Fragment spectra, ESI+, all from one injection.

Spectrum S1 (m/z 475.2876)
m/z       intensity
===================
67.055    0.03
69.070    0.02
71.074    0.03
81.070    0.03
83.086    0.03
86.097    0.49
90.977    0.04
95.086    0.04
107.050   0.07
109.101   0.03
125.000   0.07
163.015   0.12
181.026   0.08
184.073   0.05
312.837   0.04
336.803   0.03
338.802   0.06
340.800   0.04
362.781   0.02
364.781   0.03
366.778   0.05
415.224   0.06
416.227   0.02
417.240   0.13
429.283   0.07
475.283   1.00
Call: Mass differences fit CH2O2 to 429.283. Low-mass fragments fit 109.101 C8H13+, 107.050 C7H7O+, 95.086 C7H11+, 86.097 C5H12N+, 83.086 C6H11+, 81.070 C6H9+. No confident formula. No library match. Observed at 3165 s.

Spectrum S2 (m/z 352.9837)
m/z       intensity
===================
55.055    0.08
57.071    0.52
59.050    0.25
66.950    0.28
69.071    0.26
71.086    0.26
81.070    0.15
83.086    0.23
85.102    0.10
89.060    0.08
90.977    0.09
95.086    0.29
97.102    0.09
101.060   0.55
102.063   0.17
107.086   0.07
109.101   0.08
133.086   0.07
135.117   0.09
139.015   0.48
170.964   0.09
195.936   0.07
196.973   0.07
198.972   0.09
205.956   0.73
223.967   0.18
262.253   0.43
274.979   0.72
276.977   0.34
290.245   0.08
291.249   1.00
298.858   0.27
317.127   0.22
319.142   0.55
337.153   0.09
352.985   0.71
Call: Low-mass fragments fit 135.117 C10H15+, 133.086 C6H13O3+, 109.101 C8H13+, 107.086 C8H11+, 101.060 C5H9O2+, 97.102 C7H13+, 95.086 C7H11+, 89.060 C4H9O2+, 85.102 C6H13+, 83.086 C6H11+, 81.070 C6H9+, 71.086 C5H11+, 69.071 C5H9+. No confident formula. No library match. Observed at 3182 s.

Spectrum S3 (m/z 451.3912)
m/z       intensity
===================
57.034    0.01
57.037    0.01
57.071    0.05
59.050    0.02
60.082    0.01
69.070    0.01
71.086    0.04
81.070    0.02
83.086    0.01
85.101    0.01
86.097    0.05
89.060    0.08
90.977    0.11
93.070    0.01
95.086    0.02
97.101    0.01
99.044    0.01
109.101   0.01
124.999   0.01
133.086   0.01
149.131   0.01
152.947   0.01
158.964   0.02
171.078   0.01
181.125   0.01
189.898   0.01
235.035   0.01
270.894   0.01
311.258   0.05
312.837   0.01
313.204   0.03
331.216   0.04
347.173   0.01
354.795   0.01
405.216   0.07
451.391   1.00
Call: Low-mass fragments fit 133.086 C6H13O3+, 109.101 C8H13+, 99.044 C5H7O2+, 97.101 C7H13+, 95.086 C7H11+, 93.070 C7H9+, 89.060 C4H9O2+, 86.097 C5H12N+, 85.101 C6H13+, 83.086 C6H11+, 81.070 C6H9+, 71.086 C5H11+, 69.070 C5H9+. No confident formula. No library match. Observed at 3172 s.

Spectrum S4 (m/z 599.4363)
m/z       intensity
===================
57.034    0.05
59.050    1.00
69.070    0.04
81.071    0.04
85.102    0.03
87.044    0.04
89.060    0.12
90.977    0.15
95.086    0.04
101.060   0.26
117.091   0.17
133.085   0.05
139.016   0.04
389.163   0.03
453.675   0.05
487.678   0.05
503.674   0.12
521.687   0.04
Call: [M+H]+ of C30H62O11; a weak lead is CC(O)COC(C)COC(C)COC(C)COC(C)COCC(C)OCC(C)OCC(C)OCC(C)OCC(C)O or something close to it. Class: Organooxygen compounds. Confidence 0.52. Observed at 3182 s.
Peak assignments: 57.034: C3H5O+; 59.050: C3H7O+; 87.044: C4H7O2+; 89.060: C4H9O2+; 101.060: C5H9O2+; 117.091: C6H13O2+; 133.085: C6H13O3+
Possible structures for C30H62O11 [M+H]+ (probability): PPG (10), CC(O)COC(C)COC(C)COC(C)COC(C)COC(C)COC(C)COC(C)COC(C)COC(C)CO 30%; CC(O)COC(C)COC(C)COC(C)COC(C)COCC(C)OCC(C)OCC(C)OCC(C)OCC(C)O 13%; something else 57%

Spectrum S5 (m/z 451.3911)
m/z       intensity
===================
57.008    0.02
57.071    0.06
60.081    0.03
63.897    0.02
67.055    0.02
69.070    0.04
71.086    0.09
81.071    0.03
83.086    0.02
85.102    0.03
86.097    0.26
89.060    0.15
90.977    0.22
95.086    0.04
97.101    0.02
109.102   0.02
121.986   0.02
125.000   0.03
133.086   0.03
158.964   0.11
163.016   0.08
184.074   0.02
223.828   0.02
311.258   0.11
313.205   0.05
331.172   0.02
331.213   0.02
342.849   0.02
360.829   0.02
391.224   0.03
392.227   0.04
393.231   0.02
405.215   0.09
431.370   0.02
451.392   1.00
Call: Low-mass fragments fit 109.102 C8H13+, 97.101 C7H13+, 95.086 C7H11+, 89.060 C4H9O2+, 86.097 C5H12N+, 85.102 C6H13+, 83.086 C6H11+, 81.071 C6H9+, 71.086 C5H11+, 69.070 C5H9+, 60.081 C3H10N+. No confident formula. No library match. Observed at 3200 s.

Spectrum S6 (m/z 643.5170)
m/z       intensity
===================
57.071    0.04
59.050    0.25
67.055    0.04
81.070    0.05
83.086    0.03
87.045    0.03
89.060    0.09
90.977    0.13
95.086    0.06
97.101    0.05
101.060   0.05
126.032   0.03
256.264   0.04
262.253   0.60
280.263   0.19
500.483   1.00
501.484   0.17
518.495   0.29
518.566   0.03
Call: The ion is C36H72N2O5P+. Observed at 3163 s.

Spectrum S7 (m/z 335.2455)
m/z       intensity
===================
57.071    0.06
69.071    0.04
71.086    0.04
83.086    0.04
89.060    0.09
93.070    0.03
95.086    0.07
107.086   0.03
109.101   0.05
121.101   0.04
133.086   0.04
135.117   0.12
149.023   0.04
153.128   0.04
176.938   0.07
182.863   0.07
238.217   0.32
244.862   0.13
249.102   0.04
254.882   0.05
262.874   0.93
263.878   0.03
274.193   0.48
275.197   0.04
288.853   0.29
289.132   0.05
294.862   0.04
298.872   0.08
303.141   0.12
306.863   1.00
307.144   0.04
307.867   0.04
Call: Low-mass fragments fit 135.117 C10H15+, 109.101 C8H13+, 95.086 C7H11+, 89.060 C4H9O2+. No confident formula. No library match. Observed at 3181 s.

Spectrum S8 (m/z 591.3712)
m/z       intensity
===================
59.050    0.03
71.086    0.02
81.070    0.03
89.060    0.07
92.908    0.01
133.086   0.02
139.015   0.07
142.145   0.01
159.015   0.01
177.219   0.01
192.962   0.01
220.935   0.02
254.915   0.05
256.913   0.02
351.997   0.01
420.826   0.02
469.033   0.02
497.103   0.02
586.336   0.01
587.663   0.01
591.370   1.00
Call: Low-mass fragments fit 133.086 C6H13O3+, 89.060 C4H9O2+, 81.070 C6H9+, 71.086 C5H11+. No confident formula. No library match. Observed at 3192 s.

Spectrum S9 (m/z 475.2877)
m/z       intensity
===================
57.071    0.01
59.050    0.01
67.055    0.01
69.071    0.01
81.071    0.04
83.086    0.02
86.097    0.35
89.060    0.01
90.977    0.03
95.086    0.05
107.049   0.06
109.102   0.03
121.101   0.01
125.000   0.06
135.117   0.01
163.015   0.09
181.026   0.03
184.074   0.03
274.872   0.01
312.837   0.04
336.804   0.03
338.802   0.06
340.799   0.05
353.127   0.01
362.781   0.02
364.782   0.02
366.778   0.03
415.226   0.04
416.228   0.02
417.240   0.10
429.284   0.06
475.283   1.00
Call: Mass differences fit CH2O2 to 429.284. Low-mass fragments fit 109.102 C8H13+, 107.049 C7H7O+, 95.086 C7H11+, 86.097 C5H12N+, 83.086 C6H11+, 81.071 C6H9+. No confident formula. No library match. Observed at 3186 s.

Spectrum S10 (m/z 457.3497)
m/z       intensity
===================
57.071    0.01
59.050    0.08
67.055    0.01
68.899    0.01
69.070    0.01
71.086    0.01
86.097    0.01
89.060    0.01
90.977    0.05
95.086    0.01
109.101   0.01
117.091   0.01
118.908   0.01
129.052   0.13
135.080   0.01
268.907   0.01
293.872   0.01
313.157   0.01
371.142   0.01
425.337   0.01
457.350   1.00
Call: Low-mass fragments fit 135.080 C9H11O+, 117.091 C6H13O2+, 109.101 C8H13+, 95.086 C7H11+, 89.060 C4H9O2+, 86.097 C5H12N+, 71.086 C5H11+, 69.070 C5H9+, 67.055 C5H7+. No confident formula. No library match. Observed at 3179 s.

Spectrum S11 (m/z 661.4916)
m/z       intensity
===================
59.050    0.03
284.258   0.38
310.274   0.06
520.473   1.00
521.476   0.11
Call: Likely formula C35H69N2O7P ([M+H]+, ion C35H70N2O7P+). Confidence 0.84. Observed at 3188 s.
Peak assignments: 284.258: C17H34NO2+; 520.473: C33H62NO3+

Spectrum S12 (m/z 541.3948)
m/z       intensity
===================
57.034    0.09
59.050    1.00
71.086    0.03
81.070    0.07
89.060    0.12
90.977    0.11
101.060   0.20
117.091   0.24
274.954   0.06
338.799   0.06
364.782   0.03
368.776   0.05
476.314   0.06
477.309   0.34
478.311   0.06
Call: [M+H]+ of C27H56O10; best candidate, uncertain: PPG (9), CC(O)COC(C)COC(C)COC(C)COC(C)COC(C)COC(C)COC(C)COC(C)CO. Class: Organooxygen compounds. Confidence 0.61. Observed at 3179 s.
Peak assignments: 57.034: C3H5O+; 59.050: C3H7O+; 81.070: C6H9+; 89.060: C4H9O2+; 101.060: C5H9O2+; 117.091: C6H13O2+
Possible structures for C27H56O10 [M+H]+ (probability): PPG (9), CC(O)COC(C)COC(C)COC(C)COC(C)COC(C)COC(C)COC(C)COC(C)CO 61%; something else 39%

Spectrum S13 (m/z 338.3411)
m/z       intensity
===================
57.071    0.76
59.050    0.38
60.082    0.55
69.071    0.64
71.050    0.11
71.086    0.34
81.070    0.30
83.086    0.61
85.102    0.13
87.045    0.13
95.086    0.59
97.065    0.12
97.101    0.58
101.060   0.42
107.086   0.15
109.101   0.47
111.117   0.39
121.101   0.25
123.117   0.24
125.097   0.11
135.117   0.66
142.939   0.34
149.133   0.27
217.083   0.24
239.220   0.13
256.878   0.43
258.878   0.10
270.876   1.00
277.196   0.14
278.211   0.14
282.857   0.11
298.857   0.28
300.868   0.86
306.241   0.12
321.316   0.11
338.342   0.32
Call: The ion is C22H44NO+. Confidence 0.99. Observed at 3165 s.
Peak assignments: 57.071: C4H9+; 59.050: C3H7O+; 60.082: C3H10N+; 69.071: C5H9+; 71.050: C4H7O+; 71.086: C5H11+; 81.070: C6H9+; 83.086: C6H11+; 85.102: C6H13+; 95.086: C7H11+; 97.065: C6H9O+; 97.101: C7H13+; 107.086: C8H11+; 109.101: C8H13+; 111.117: C8H15+; 121.101: C9H13+; 123.117: C9H15+; 125.097: C8H13O+; 135.117: C10H15+; 149.133: C11H17+; 321.316: C22H41O+ (loss of NH3); 338.342: C22H44NO+ precursor

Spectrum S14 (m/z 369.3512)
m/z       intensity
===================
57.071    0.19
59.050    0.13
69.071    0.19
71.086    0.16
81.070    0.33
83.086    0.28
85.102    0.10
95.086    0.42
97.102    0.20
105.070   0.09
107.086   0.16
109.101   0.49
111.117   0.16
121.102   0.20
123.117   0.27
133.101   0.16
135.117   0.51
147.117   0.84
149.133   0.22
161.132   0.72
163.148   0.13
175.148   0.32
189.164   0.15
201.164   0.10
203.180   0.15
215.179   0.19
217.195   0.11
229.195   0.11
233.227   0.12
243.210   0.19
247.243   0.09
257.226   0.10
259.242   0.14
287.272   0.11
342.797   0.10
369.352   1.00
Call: [M+H-2H2O]+ of C27H48O2; a weak lead is 5-beta-cholestan-3-beta,6-beta-diol, CC(C)CCCC(C)C1CCC2C3CC(O)C4CC(O)CCC4(C)C3CCC12C or something close to it. Class: Steroids and steroid derivatives. Confidence 0.67. Observed at 3178 s.
Peak assignments: 57.071: C4H9+; 69.071: C5H9+; 71.086: C5H11+; 81.070: C6H9+; 83.086: C6H11+; 85.102: C6H13+; 95.086: C7H11+; 97.102: C7H13+; 105.070: C8H9+; 107.086: C8H11+; 109.101: C8H13+; 111.117: C8H15+; 121.102: C9H13+; 123.117: C9H15+; 133.101: C10H13+; 135.117: C10H15+; 147.117: C11H15+; 149.133: C11H17+; 161.132: C12H17+; 163.148: C12H19+; 175.148: C13H19+; 189.164: C14H21+; 201.164: C15H21+; 203.180: C15H23+; 215.179: C16H23+; 233.227: C17H29+; 247.243: C18H31+; 259.242: C19H31+; 369.352: C27H45+ precursor
Possible structures (probability): Cholesterol, CC(C)CCCC(C)C1CCC2C3CC=C4CC(O)CCC4(C)C3CCC12C as [M+H-H2O]+ 30%; 5-beta-cholestan-3-beta,6-beta-diol, CC(C)CCCC(C)C1CCC2C3CC(O)C4CC(O)CCC4(C)C3CCC12C as [M+H-2H2O]+ 5%; something else 65%

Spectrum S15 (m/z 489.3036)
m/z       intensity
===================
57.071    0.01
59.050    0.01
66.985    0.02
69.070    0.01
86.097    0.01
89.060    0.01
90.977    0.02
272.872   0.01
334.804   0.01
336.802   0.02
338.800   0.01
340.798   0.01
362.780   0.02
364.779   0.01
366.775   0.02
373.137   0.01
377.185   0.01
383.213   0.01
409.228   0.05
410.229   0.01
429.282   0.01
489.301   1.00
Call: Low-mass fragments fit 89.060 C4H9O2+, 86.097 C5H12N+, 69.070 C5H9+, 59.050 C3H7O+. No confident formula. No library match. Observed at 3187 s.

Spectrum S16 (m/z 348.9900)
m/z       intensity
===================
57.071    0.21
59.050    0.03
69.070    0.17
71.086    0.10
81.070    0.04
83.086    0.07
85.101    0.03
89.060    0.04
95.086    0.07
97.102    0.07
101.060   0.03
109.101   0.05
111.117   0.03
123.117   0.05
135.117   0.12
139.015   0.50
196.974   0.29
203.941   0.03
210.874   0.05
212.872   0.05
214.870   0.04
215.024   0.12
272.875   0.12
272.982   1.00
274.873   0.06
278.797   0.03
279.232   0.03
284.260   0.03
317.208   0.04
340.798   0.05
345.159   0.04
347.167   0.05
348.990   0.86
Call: Likely Tris(1-chloro-2-propyl)phosphate, CC(CCl)OP(=O)(OC(C)CCl)OC(C)CCl or a close isomer (C9H18Cl3O4P, [M+Na]+). Class: Organic phosphoric acids and derivatives. Confidence 0.76. Observed at 3200 s.
Peak assignments: 57.071: C4H9+; 69.070: C5H9+; 71.086: C5H11+; 81.070: C6H9+; 83.086: C6H11+; 95.086: C7H11+; 97.102: C7H13+; 109.101: C8H13+; 123.117: C9H15+; 196.974: C3H8ClNaO4P+; 272.982: C6H13Cl2NaO4P+ (loss of C3H5Cl); 348.990: C9H18Cl3NaO4P+ precursor
Possible structures for C9H18Cl3O4P [M+Na]+ (probability): Tris(1-chloro-2-propyl)phosphate, CC(CCl)OP(=O)(OC(C)CCl)OC(C)CCl 29%; Tris(3-chloropropyl) phosphate, O=P(OCCCCl)(OCCCCl)OCCCCl 5%; bis(1-chloropropan-2-yl) 2-chloropropyl phosphate, CC(Cl)COP(=O)(OC(C)CCl)OC(C)CCl 4%; Tris(2-chloropropyl) phosphate, CC(Cl)COP(=O)(OCC(C)Cl)OCC(C)Cl 3%; something else 59%

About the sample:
Organism: Bathymodiolus brooksi
Acquired on: Q Exactive
Preparation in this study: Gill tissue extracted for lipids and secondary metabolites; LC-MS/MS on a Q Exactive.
Sample: material: gill tissue
Dataset: Bathymodiolus comp
Accession: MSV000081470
